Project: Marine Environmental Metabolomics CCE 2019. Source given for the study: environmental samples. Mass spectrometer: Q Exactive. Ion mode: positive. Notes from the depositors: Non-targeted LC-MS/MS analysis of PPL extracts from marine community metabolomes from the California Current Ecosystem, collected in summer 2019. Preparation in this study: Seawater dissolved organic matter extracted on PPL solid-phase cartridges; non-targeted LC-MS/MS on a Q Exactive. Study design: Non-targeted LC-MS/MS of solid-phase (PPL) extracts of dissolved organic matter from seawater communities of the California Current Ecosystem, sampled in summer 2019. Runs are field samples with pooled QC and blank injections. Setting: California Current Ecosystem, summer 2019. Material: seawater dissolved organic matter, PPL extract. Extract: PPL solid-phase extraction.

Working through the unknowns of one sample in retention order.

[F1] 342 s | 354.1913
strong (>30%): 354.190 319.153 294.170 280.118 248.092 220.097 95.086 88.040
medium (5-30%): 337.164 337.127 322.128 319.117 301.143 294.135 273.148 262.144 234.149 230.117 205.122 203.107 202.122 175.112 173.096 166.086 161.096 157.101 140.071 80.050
Small ions: 157.101 C12H13+, 95.086 C7H11+, 88.040 C3H6NO2+, 80.050 C5H6N+.

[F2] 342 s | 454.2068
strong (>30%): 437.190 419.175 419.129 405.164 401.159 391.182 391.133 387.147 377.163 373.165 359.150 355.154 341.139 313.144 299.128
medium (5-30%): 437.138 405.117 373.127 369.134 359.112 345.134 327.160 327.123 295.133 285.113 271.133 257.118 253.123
Ion formula C22H32NO9+; adduct and structure open. A better scan would help confirm this.

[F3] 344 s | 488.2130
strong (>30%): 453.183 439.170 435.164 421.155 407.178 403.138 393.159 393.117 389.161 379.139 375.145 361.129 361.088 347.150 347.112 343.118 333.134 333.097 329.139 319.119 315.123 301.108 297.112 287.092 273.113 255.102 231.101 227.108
Likely formula C22H30O11 ([M+NH4]+, ion C22H34NO11+).

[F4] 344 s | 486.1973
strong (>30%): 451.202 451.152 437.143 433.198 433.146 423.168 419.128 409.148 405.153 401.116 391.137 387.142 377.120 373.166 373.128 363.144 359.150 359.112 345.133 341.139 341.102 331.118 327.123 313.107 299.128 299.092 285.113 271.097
Likely formula C22H28O11 ([M+NH4]+, ion C22H32NO11+).

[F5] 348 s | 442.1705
strong (>30%): 425.191 407.171 407.131 393.155 393.117 389.160 379.177 379.138 375.144 375.106 365.160 [C19H25O7+] 365.122 361.165 361.128 357.134 347.150 [C19H23O6+] 347.112 [C18H19O7+] 343.155 333.134 [C18H21O6+] 329.139 [C19H21O5+] 315.123 [C18H19O5+] 301.144 [C18H21O4+] 301.107 [C17H17O5+] 287.128 [C17H19O4+] 283.133 [C18H19O3+] 273.113 [C16H17O4+] 269.118 [C17H17O3+] 241.123 [C16H17O2+]
Likely formula C20H24O10 ([M+NH4]+, ion C20H28NO10+).

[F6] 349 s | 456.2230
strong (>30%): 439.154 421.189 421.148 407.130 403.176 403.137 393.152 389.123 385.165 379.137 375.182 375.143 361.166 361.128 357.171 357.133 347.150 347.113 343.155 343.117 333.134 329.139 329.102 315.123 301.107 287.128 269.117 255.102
Likely formula C22H30O9 ([M+NH4]+, ion C22H34NO9+).

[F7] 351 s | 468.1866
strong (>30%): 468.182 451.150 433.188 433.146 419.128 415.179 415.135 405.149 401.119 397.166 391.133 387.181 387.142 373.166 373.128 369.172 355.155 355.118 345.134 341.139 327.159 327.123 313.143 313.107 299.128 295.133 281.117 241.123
Tentative composition C22H30NO10+.

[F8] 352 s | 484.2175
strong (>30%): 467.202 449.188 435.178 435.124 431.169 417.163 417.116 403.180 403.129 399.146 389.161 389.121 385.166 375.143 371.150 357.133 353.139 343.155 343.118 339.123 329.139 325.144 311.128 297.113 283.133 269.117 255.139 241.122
Ion formula C23H34NO10+; adduct and structure open.

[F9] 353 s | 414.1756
strong (>30%): 397.149 [C19H25O9+] 379.177 379.138 365.124 [C18H21O8+] 361.165 361.128 351.144 [C18H23O7+] 347.150 347.113 [C18H19O7+] 337.128 [C17H21O7+] 333.171 333.134 [C18H21O6+] 319.155 [C18H23O5+] 319.118 [C17H19O6+] 315.160 305.139 [C17H21O5+] 305.102 [C16H17O6+] 301.144 [C18H21O4+] 301.108 [C17H17O5+] 291.123 [C16H19O5+] 287.129 [C17H19O4+] 287.092 [C16H15O5+] 273.149 [C17H21O3+] 273.113 [C16H17O4+] 259.097 245.117 [C15H17O3+] 231.102 [C14H15O3+] 215.107 [C14H15O2+]
Likely formula C19H24O9 ([M+NH4]+, ion C19H28NO9+).

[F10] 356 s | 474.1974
strong (>30%): 439.154 425.143 421.197 [C18H31NO10+•] 421.138 411.168 [C20H27O9+] 407.129 393.156 [C20H25O8+] 389.117 379.139 [C19H23O8+] 365.123 361.167 [C20H25O6+] 361.128 [C19H21O7+] 347.113 [C18H19O7+] 333.134 [C18H21O6+] 329.102 [C18H17O6+] 319.118 315.123 [C18H19O5+] 305.103 301.108 291.123 [C16H19O5+] 287.092 273.113 259.097 [C15H15O4+] 257.118 [C16H17O3+] 245.117 [C15H17O3+] 231.102 [C14H15O3+] 217.086 [C13H13O3+] 201.091 [C13H13O2+]
Ion formula C21H32NO11+; adduct and structure open.

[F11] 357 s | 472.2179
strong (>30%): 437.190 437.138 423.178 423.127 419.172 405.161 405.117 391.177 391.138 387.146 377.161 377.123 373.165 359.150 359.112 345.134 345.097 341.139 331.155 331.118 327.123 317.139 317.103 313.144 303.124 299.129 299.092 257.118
Likely formula C22H30O10 ([M+NH4]+, ion C22H34NO10+).

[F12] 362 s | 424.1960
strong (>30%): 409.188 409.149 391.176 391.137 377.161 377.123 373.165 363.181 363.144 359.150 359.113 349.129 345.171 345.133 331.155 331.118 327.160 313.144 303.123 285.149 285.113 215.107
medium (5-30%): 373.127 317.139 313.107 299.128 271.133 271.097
Likely metal adduct ion.

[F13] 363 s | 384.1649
strong (>30%): 367.176 367.138 349.165 349.128 335.112 [C17H19O7+] 331.154 321.170 321.133 [C17H21O6+] 317.102 [C17H17O6+] 303.159 303.123 [C17H19O5+] 289.144 [C17H21O4+] 289.108 [C16H17O5+] 271.133 [C17H19O3+] 243.138 [C16H19O2+]
medium (5-30%): 335.150 331.118 [C18H19O6+] 317.139 307.118 [C16H19O6+] 285.149 275.128 [C16H19O4+] 261.113 [C15H17O4+] 257.154 [C17H21O2+] 243.102 [C15H15O3+] 229.123 [C15H17O2+] 229.087 215.107 [C14H15O2+] 201.091 [C13H13O2+]
Ion formula C18H26NO8+; adduct and structure open.

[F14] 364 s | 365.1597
strong (>30%): 365.160 [precursor] 347.149 [C19H23O6+] 333.137 329.137 319.154 315.123 [C18H19O5+] 305.139 [C17H21O5+] 301.143 287.127 283.132 273.148 273.112 [C16H17O4+] 269.117 259.133 [C16H19O3+] 255.138 [C17H19O2+] 245.117 241.122 [C16H17O2+] 231.101 227.107 [C15H15O2+] 217.122 [C14H17O2+] 213.127 [C15H17O+] 213.091 [C14H13O2+] 199.112 [C14H15O+] 185.097 [C13H13O+] 173.096 [C12H13O+] 171.117 [C13H15+] 157.101 [C12H13+] 145.101 [C11H13+]
Likely formula C19H24O7 ([M+H]+, ion C19H25O7+).

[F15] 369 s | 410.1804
strong (>30%): 410.178 [precursor] 393.194 393.154 [C20H25O8+] 375.182 375.143 361.129 [C19H21O7+] 357.171 357.133 347.149 [C19H23O6+] 329.175 329.139 [C19H21O5+] 315.123 [C18H19O5+] 269.118 [C17H17O3+]
medium (5-30%): 378.157 [C19H24NO7+] 343.118 [C19H19O6+] 333.134 [C18H21O6+] 315.159 [C19H23O4+] 301.144 [C18H21O4+] 297.149 [C19H21O3+] 297.112 [C18H17O4+] 287.129 [C17H19O4+] 283.133 [C18H19O3+] 269.154 [C18H21O2+] 255.139 [C17H19O2+] 255.102 243.138 [C16H19O2+] 241.122 [C16H17O2+] 227.107 [C15H15O2+]
Ion formula C20H28NO8+; adduct and structure open.

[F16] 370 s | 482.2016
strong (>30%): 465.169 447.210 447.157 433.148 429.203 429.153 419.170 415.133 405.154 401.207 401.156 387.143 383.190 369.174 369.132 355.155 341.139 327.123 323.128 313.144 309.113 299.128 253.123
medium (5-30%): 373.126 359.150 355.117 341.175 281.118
Ion formula C23H32NO10+; adduct and structure open.

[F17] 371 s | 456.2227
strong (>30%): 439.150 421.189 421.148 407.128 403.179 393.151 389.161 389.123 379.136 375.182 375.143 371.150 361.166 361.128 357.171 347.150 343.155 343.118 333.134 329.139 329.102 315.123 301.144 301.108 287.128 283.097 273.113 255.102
Likely formula C22H30O9 ([M+NH4]+, ion C22H34NO9+).

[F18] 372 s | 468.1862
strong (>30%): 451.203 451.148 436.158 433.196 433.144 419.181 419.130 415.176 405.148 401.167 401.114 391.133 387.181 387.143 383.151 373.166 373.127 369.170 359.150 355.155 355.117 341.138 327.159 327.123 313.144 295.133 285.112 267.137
Tentative composition C22H30NO10+.

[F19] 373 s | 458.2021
strong (>30%): 441.178 [C21H29O10+] 423.163 409.150 [C20H25O9+] 405.149 395.173 391.138 381.157 [C19H25O8+] 377.160 [C20H25O7+] 377.122 373.128 363.144 [C19H23O7+] 349.129 [C18H21O7+] 345.134 [C19H21O6+] 331.118 [C18H19O6+] 327.123 [C19H19O5+] 317.139 [C18H21O5+] 313.107 [C18H17O5+] 303.123 299.128 [C18H19O4+] 289.107 285.113 275.128 [C16H19O4+] 271.133 271.097 257.117 243.102 [C15H15O3+] 241.123 [C16H17O2+] 215.107 [C14H15O2+]
Likely formula C21H28O10 ([M+NH4]+, ion C21H32NO10+).
